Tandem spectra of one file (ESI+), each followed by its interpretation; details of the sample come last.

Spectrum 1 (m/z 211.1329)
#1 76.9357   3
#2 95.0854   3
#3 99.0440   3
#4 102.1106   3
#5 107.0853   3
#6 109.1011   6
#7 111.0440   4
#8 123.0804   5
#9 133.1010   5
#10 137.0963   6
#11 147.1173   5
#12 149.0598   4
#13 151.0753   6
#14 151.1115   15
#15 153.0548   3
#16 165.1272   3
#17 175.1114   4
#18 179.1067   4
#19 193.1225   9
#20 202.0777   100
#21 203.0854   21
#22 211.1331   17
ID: C12H19O3+; most likely C12H18O3 as [M+H]+. No structure assigned. Some main peaks are unassigned, so the spectrum may be mixed. Retention 16.6 min.

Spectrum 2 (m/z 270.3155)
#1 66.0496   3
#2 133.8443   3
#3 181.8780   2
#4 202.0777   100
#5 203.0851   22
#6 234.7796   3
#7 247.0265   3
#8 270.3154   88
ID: Tentative composition C18H40N+. Some main peaks are unassigned, so the spectrum may be mixed. Retention 16.6 min.

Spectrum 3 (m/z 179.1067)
#1 43.0178   8 "C2H3O+"
#2 50.0462   4
#3 95.0857   6 "C7H11+"
#4 109.1012   4 "C8H13+"
#5 109.9690   5
#6 110.0715   5
#7 119.0857   9 "C9H11+"
#8 121.0650   7 "C8H9O+"
#9 123.0804   4
#10 133.1012   12 "C10H13+"
#11 137.0822   34
#12 137.0960   27 "C9H13O+"
#13 145.9902   5
#14 151.1118   10 "C10H15O+"
#15 155.9745   28
#16 161.0959   19 "C11H13O+"
#17 174.0910   5
#18 179.1067   100 "precursor"
ID: Composition C11H15O2+; not identified further. Confidence 0.99. Retention 16.7 min.

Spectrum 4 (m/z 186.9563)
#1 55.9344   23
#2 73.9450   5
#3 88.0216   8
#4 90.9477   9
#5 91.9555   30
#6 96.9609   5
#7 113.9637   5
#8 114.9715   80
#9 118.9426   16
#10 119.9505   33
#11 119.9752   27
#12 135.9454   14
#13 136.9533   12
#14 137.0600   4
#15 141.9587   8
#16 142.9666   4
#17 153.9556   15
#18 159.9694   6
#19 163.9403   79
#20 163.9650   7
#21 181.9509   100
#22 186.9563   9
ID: Reads as inorganic or metal-containing ion. Confidence 0.80. Retention 16.7 min.

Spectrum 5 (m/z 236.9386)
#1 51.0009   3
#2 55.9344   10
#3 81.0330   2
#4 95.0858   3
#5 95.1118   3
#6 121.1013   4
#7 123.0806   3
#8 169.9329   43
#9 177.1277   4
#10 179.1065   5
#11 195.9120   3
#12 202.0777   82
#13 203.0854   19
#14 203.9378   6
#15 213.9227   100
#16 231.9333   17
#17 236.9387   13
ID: Reads as inorganic or metal-containing ion. Confidence 0.80. Retention 16.7 min.

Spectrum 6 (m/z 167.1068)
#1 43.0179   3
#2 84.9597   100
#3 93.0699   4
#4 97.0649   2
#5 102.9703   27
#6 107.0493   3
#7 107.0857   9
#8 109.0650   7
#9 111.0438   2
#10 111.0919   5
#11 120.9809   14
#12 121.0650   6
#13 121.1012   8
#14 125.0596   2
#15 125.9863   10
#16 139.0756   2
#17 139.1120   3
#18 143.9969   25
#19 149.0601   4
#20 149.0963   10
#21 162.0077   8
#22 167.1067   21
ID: Tentative composition C10H15O2+. Some main peaks are unassigned, so the spectrum may be mixed. Retention 16.7 min.

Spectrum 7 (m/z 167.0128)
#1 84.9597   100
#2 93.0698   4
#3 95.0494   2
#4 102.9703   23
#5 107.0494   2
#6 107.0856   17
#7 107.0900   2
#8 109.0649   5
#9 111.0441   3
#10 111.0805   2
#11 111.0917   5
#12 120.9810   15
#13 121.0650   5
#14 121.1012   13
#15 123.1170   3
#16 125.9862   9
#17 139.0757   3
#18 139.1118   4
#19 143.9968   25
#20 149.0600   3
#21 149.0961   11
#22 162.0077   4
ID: Likely calcium adduct ion: CaC5H7N2O2+. Confidence 0.54. Retention 16.7 min.

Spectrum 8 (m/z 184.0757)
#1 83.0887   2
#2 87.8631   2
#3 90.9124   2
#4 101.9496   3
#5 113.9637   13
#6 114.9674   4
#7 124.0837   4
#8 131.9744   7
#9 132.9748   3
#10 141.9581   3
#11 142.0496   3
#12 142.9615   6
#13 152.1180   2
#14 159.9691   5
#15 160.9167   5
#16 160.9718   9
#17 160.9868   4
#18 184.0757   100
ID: Reads as inorganic or metal-containing ion. Confidence 0.80. Retention 16.7 min.

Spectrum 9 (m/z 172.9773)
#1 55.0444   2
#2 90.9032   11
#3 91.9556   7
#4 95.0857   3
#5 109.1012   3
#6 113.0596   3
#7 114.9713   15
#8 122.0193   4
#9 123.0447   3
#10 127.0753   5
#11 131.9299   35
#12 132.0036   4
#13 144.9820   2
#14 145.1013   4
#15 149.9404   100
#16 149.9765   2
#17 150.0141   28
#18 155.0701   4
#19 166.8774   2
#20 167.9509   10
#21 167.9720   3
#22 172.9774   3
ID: Reads as inorganic or metal-containing ion. Confidence 0.80. Retention 16.7 min.

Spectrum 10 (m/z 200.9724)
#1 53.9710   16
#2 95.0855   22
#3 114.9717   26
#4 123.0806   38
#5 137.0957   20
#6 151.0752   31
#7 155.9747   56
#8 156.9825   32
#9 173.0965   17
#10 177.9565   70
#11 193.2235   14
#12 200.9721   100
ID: Likely iron adduct ion: FeC5H7NO4+. Confidence 0.69. Retention 16.7 min.

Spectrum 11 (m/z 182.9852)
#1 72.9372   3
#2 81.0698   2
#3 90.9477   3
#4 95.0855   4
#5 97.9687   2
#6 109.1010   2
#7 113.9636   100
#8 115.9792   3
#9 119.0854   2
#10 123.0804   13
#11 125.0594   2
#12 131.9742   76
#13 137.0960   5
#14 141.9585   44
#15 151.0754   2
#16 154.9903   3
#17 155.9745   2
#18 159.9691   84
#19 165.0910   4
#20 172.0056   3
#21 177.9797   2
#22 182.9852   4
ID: Reads as inorganic or metal-containing ion. Confidence 0.80. Retention 16.7 min.

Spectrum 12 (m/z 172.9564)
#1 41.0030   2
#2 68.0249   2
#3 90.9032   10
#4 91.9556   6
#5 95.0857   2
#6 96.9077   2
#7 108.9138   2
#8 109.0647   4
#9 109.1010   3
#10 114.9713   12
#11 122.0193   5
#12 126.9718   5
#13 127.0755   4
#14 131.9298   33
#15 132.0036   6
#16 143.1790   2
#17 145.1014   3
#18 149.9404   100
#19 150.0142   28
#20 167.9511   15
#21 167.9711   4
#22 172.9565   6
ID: Reads as inorganic or metal-containing ion. Confidence 0.80. Retention 16.7 min.

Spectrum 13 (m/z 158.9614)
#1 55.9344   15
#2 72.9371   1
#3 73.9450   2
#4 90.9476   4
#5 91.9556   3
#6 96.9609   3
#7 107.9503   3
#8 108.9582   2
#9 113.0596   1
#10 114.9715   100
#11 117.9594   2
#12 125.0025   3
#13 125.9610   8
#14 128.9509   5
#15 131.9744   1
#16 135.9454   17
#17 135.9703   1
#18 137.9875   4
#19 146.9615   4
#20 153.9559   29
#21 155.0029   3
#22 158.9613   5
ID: Reads as inorganic or metal-containing ion. Confidence 0.80. Retention 16.7 min.

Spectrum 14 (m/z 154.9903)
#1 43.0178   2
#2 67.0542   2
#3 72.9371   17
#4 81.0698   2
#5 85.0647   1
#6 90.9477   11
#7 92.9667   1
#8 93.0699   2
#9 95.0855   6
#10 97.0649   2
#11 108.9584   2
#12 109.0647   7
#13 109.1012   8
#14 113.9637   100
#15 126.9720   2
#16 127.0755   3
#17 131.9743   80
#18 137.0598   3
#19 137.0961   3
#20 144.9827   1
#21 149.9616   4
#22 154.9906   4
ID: Reads as inorganic or metal-containing ion. Confidence 0.80. Retention 16.7 min.

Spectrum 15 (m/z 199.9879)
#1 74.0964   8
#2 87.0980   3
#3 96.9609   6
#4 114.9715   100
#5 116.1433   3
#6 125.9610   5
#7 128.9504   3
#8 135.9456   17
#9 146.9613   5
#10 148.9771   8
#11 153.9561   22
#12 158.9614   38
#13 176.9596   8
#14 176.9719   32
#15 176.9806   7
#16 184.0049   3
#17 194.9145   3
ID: Reads as inorganic or metal-containing ion. Confidence 0.80. Retention 16.7 min.

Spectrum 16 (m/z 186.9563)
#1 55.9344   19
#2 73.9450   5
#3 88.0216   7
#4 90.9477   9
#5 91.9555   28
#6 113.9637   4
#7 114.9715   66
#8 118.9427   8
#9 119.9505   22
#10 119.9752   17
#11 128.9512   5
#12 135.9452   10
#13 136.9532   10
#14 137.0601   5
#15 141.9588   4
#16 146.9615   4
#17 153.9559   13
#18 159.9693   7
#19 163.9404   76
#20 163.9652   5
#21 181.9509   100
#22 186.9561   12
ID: Reads as inorganic or metal-containing ion. Confidence 0.80. Retention 16.8 min.

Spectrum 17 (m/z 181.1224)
#1 81.0698   4 "C6H9+"
#2 89.0847   2
#3 95.0855   3 "C7H11+"
#4 107.0855   5 "C8H11+"
#5 111.0436   3 "C6H7O2+"
#6 111.9683   20
#7 117.9908   2
#8 121.0649   2 "C8H9O+"
#9 121.1011   9
#10 123.0414   2
#11 123.0805   12
#12 125.0597   2 "C7H9O2+"
#13 129.9790   9
#14 135.0805   4 "C9H11O+"
#15 135.1170   13 "C10H15+"
#16 139.0753   7 "C8H11O2+"
#17 139.9634   7
#18 153.0904   2 "C9H13O2+"
#19 157.9741   11
#20 163.0757   4
#21 163.1117   14 "C11H15O+"
#22 181.1224   100 "precursor"
ID: Composition C11H17O2+; not identified further. Confidence 1.00. Retention 16.8 min.
Possible structures for C11H16O2 [M+H]+ (probability): Dihydroactinidiolide, CC1(C)CCCC2(C)OC(=O)C=C12 (0.34); other (0.66)

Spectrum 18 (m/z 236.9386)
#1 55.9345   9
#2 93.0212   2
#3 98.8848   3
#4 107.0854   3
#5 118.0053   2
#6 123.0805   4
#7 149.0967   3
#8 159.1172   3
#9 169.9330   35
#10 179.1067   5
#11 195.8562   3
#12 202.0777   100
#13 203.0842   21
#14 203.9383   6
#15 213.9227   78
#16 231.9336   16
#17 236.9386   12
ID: Reads as inorganic or metal-containing ion. Confidence 0.80. Retention 16.8 min.

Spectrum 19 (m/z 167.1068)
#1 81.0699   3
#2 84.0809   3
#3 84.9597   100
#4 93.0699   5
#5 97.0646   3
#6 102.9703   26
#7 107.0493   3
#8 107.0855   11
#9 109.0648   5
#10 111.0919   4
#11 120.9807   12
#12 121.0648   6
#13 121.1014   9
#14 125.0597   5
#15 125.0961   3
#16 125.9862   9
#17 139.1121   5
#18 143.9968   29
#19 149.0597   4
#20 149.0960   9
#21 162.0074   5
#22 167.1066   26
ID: Tentative composition C10H15O2+. Some main peaks are unassigned, so the spectrum may be mixed. Retention 16.8 min.

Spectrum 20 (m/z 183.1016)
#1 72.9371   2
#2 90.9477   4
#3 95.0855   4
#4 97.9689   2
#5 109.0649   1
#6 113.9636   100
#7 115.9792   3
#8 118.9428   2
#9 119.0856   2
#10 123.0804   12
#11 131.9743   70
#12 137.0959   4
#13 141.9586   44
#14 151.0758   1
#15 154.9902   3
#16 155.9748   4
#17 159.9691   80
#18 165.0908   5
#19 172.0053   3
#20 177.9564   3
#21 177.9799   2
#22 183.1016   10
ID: Reads as inorganic or metal-containing ion. This scan alone may not settle the call. Confidence 0.78. Retention 16.8 min.

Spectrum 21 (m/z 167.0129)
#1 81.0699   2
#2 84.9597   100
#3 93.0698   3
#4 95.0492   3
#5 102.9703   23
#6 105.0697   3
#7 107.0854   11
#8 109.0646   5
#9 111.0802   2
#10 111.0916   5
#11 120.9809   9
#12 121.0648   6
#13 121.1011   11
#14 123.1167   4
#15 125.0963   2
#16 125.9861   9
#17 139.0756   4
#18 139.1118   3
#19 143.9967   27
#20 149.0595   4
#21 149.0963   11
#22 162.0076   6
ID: Likely calcium adduct ion: CaC5H7N2O2+. Confidence 0.54. Retention 16.8 min.

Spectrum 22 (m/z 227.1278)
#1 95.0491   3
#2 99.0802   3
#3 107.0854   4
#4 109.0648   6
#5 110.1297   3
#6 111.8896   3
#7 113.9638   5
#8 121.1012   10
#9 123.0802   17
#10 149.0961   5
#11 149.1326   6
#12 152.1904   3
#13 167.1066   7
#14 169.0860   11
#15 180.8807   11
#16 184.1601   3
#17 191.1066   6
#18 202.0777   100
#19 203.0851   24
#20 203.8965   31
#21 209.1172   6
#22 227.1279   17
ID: C12H19O4+; most likely C12H18O4 as [M+H]+. No structure assigned. Some main peaks are unassigned, so the spectrum may be mixed. Retention 16.8 min.

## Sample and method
Listed for the study as a whole: Synechococcus, environmental samples
Mass spectrometer: Orbitrap Exploris 480
Preparation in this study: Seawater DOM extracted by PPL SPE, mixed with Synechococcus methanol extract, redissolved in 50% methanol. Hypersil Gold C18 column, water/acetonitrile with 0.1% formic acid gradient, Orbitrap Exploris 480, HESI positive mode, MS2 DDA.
Material: DOM extract with high algal extract (45 ug)
Method: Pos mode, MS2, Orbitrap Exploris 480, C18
Title: DOM Interlab Ring Trial LCMS - Lab 26
